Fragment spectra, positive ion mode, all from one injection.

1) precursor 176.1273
[141.0912,1000] = C8H13O2+ loss of H2O + NH3, [159.1013,458] = C8H15O3+ loss of NH3, [97.0666,314], [101.0582,181], [142.0989,153], [123.0776,124], [176.1283,111] = C8H18NO3+ (precursor), [98.0670,102], [123.1028,75], [157.0836,60]
-> C8H18NO3+; most likely C8H14O3 as [M+NH4]+. No structure assigned. A better scan would help confirm this. Retention 1.7 min.

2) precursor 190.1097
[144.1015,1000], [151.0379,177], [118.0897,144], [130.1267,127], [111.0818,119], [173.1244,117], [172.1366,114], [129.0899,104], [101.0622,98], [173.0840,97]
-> No formula scored well. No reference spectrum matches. Retention 2.0 min.

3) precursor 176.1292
[141.0904,1000] = C8H13O2+ loss of H2O + NH3, [159.1017,456] = C8H15O3+ loss of NH3, [97.0659,254] = C6H9O+ loss of C2H9NO2, [123.0803,171] = C8H11O+ loss of 2 H2O + NH3, [160.1053,160], [119.0859,83], [97.9742,82], [85.0674,79], [159.0722,78], [159.9651,77]
-> C8H18NO3+; most likely C8H14O3 as [M+NH4]+. No structure assigned. A better scan would help confirm this. Retention 1.7 min.

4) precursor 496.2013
[337.1058,1000], [185.0819,669] = C9H13O4+, [338.1097,350], [209.0813,267] = C11H13O4+, [317.1226,188] = C14H21O8+, [167.0730,171] = C12H9N+•, [347.1451,107], [383.1003,90], [227.0945,73], [267.0901,70]
-> Ion formula probably C20H34NO13+. Retention 1.6 min.

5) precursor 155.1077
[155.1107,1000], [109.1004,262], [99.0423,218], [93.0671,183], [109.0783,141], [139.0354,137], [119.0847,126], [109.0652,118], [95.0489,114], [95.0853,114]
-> Mass differences fit C2H6O to 109.0652. Fragments with one fitting formula: 95.0853 C7H11+. No formula scored well. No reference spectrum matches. Retention 2.0 min.

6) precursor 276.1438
[162.0404,1000] = C5H8NO5+, [276.1441,370] = C12H22NO6+ (precursor), [116.0359,329], [230.1393,119] = C11H20NO4+ loss of CH2O2, [241.1387,118], [241.1040,111], [155.0749,96], [259.0690,86], [215.1476,85], [109.0980,83]
-> Ion formula probably C12H22NO6+. The call may need more than this one scan. Retention 1.7 min.

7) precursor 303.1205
[137.0598,1000] = C8H9O2+, [138.0645,100], [273.1185,41]
-> Ion formula probably C15H20NaO5+. Retention 2.2 min.

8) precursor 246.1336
[132.0293,1000] = C4H6NO4+, [246.1330,501] = C11H20NO5+ (precursor), [200.1272,187] = C10H18NO3+ loss of CH2O2, [153.0894,136], [86.0226,71] = C3H4NO2+, [229.1450,67], [229.2132,59], [109.1022,57] = C8H13+, [187.0979,56], [132.0701,53]
-> C11H20NO5+; most likely C11H19NO5 as [M+H]+. No structure assigned. Retention 1.8 min.

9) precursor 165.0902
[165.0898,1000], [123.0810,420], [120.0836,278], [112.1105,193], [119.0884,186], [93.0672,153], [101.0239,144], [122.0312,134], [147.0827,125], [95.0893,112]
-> C10H13O2+; most likely C10H12O2 as [M+H]+. No structure assigned. Retention 1.9 min.

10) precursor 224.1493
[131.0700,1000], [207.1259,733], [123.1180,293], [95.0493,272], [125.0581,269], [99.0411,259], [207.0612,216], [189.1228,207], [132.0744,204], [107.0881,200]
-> Ion formula probably C9H22NO5+. A better scan would help confirm this. Retention 2.3 min.

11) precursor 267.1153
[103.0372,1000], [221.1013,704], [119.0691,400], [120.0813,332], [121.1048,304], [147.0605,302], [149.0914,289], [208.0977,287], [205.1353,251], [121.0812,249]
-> Fragments with one fitting formula: 120.0813 C8H10N+. Often a marker: 120.0813 (phenylalanine immonium); isomers are possible. No formula scored well. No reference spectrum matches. Retention 1.8 min.

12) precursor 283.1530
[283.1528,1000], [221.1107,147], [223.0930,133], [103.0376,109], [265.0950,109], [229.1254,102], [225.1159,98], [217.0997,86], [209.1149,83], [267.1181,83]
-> Ion formula probably C15H23O5+. A better scan would help confirm this. Retention 1.9 min.

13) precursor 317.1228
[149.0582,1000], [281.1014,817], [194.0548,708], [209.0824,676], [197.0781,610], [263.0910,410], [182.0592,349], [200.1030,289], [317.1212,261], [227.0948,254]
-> The ion is C14H21O8+. A better scan would help confirm this. Some main peaks are unassigned, so the spectrum may be mixed. Retention 2.2 min.

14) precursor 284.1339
[267.1104,1000] = C11H15N4O4+ loss of NH3, [221.1024,820] = C10H13N4O2+ loss of CH5NO2, [103.0393,675] = C4H7O3+, [191.0898,219], [115.0756,191] = C6H11O2+, [147.0659,185], [195.0585,174], [109.1042,155], [215.0437,146], [197.1357,142]
-> Ion formula probably C11H18N5O4+. A better scan would help confirm this. Retention 1.8 min.

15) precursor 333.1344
[149.0599,1000] = C9H9O2+, [167.0702,761] = C9H11O3+, [137.0589,468] = C8H9O2+, [188.0704,241], [331.2056,208], [303.1256,90], [168.0725,70], [170.0597,70], [315.1422,70], [150.0653,64]
-> The ion is C18H21O6+. A better scan would help confirm this. Retention 2.3 min.

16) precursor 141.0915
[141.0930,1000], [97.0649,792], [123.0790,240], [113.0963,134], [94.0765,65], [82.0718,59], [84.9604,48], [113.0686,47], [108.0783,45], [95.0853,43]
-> Mass differences fit CO to 113.0963. Fragments with one fitting formula: 95.0853 C7H11+. No formula scored well. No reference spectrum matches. Retention 1.6 min.

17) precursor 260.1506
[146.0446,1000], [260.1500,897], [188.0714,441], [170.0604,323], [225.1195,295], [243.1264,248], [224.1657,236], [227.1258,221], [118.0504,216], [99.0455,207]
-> Fragments with one fitting formula: 118.0504 C4H8NO3+. No formula scored well. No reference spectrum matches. Retention 2.0 min.

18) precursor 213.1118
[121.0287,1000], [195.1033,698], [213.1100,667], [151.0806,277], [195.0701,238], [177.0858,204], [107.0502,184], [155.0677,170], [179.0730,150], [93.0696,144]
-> Fragments with one fitting formula: 107.0502 C7H7O+, 93.0696 C7H9+. No formula scored well. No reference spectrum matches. Retention 1.9 min.

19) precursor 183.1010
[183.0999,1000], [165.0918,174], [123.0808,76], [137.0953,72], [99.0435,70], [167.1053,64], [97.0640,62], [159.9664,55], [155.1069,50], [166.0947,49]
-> The ion is C10H15O3+. Retention 1.8 min.

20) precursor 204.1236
[187.0967,1000] = C9H15O4+ loss of NH3, [169.0850,397] = C9H13O3+ loss of H2O + NH3, [123.0805,395] = C8H11O+ loss of CH7NO3, [151.0732,190], [188.0990,79], [141.0935,78], [152.0845,71], [95.0869,65], [187.1310,65], [125.0592,52] = C7H9O2+ loss of C2H9NO2
-> C9H18NO4+; most likely C9H14O4 as [M+NH4]+. No structure assigned. A better scan would help confirm this. Retention 2.3 min.
Possible structures for C9H14O4 [M+NH4]+ (probability): 11% 5-(2-Methylpropyl)tetrahydro-2-oxo-3-furancarboxylic acid, CC(C)CC1CC(C(=O)O)C(=O)O1; 4% 5-Butyltetrahydro-2-oxo-3-furancarboxylic acid, CCCCC1CC(C(=O)O)C(=O)O1; 3% 3-(Carboxymethyl)-2,2-dimethylcyclobutanecarboxylic acid, CC1(C)C(CC(=O)O)CC1C(=O)O; 3% 4-butyl-5-oxooxolane-2-carboxylic acid, CCCCC1CC(C(=O)O)OC1=O; 79% something else

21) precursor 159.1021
[141.0904,1000] = C8H13O2+ loss of H2O, [97.0637,184] = C6H9O+ loss of C2H6O2, [142.0926,166], [159.1019,127] = C8H15O3+ (precursor), [113.0963,111] = C7H13O+ loss of CH2O2, [95.0881,99], [99.0797,94] = C6H11O+ loss of C2H4O2, [123.0805,88] = C8H11O+ loss of 2 H2O, [141.0548,63], [84.0482,57]
-> C8H15O3+; most likely C8H14O3 as [M+H]+. No structure assigned. A better scan would help confirm this. Retention 1.7 min.

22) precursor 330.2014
[330.2028,1000] = C18H29NNaO3+ (precursor), [149.0600,401] = C9H9O2+, [200.1027,299], [215.1408,121] = C13H20NaO+, [116.0692,80], [137.0595,66] = C8H9O2+, [120.0800,45] = C8H10N+, [232.0609,44], [183.0948,41], [136.0779,40]
-> Ion formula probably C18H29NNaO3+. A better scan would help confirm this. Retention 2.3 min.

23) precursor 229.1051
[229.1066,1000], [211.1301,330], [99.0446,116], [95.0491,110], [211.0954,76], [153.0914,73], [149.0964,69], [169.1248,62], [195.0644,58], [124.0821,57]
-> Mass differences fit H2O to 211.0954. No formula scored well. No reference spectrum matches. Retention 2.2 min.

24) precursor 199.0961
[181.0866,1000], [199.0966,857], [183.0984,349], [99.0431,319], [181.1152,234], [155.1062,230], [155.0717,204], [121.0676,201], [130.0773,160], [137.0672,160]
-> C10H15O4+; most likely C10H14O4 as [M+H]+. No structure assigned. Retention 2.1 min.

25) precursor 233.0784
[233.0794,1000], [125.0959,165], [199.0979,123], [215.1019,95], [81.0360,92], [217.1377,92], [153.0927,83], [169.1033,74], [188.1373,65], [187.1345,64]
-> Ion formula probably C11H14NaO4+. Retention 1.6 min.

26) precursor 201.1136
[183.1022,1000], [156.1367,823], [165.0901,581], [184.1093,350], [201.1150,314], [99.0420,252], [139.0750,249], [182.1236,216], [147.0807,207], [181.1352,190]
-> The ion is C10H17O4+. A better scan would help confirm this. Some main peaks are unassigned, so the spectrum may be mixed. Retention 2.0 min.

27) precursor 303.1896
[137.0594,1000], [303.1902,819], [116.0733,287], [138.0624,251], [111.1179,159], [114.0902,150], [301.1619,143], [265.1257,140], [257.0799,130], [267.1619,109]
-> Fragments with one fitting formula: 111.1179 C8H15+. Formula candidates: C14H27N2O5+, score 0.28. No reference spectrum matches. Retention 1.5 min.

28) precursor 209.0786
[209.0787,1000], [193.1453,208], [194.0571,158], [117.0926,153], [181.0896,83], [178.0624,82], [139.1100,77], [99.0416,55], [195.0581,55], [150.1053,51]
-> Ion formula probably C9H14NaO4+. A better scan would help confirm this. Retention 2.3 min.

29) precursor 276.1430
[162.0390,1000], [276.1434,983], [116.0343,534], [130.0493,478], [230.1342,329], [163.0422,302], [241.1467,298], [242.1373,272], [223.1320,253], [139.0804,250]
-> Fragments with one fitting formula: 130.0493 C5H8NO3+, 116.0343 C4H6NO3+. No formula scored well. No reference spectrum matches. Retention 2.2 min.

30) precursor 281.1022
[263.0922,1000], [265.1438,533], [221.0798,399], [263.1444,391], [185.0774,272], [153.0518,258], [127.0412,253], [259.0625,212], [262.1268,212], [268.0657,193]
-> Ion formula probably C14H17O6+. Retention 2.4 min.

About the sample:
Study organism: Homo sapiens
MS platform: maXis
Preparation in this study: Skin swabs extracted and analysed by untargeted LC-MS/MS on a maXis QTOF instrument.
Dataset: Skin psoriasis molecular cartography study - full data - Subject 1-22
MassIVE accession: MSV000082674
